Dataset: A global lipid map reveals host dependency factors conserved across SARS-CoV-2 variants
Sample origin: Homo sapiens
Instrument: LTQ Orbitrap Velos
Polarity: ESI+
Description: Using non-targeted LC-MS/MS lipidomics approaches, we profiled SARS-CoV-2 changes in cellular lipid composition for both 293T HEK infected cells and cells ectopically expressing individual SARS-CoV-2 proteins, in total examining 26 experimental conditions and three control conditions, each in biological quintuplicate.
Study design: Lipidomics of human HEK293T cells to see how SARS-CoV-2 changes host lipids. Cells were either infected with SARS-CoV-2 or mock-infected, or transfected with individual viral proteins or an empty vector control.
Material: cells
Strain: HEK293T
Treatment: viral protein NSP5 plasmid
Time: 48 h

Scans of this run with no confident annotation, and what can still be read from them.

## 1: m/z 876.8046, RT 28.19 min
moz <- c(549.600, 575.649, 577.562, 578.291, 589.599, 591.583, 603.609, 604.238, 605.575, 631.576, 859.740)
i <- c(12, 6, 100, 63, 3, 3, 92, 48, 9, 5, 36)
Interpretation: Tentative composition C55H106NO6+.

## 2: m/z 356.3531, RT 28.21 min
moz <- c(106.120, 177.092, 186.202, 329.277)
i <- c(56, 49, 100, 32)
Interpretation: Composition C22H46NO2+; not identified further. Much of the strong signal is not assigned to this ion.

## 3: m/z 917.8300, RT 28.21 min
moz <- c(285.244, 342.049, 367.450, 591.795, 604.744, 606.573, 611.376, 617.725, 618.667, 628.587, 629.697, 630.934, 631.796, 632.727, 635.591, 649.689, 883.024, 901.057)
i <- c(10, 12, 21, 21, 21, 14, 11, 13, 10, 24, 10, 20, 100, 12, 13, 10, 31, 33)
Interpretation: Tentative composition C57H109N2O6+. This ion alone may not settle the call.

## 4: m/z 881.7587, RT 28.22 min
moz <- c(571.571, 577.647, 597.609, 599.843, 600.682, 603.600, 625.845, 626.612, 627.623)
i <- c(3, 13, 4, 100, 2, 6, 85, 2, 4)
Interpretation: Composition C55H102NaO6+; not identified further. This scan alone may not settle the call. Much of the strong signal is not assigned to this ion.

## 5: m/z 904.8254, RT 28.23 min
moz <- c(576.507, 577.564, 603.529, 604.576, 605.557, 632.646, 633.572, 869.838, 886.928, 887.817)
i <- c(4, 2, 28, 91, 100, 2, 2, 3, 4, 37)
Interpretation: Tentative composition C57H108NO6+. What was isolated is the M+2 isotope of that ion.

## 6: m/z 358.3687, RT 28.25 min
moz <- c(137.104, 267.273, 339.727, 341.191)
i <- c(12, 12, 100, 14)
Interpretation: Composition C22H48NO2+; not identified further. Much of the strong signal is not assigned to this ion.

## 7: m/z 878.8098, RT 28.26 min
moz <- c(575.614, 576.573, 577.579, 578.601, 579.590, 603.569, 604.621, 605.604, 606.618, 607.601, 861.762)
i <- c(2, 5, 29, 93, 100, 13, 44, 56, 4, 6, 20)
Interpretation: Composition C55H106NO6+; not identified further. What was isolated is the M+2 isotope of that ion.

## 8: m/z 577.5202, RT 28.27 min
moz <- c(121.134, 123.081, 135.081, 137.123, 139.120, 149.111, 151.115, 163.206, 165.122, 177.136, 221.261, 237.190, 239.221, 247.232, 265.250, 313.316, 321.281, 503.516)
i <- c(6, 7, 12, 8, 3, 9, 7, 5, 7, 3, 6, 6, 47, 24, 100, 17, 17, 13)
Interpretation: Tentative composition C37H69O4+. This scan alone may not settle the call.
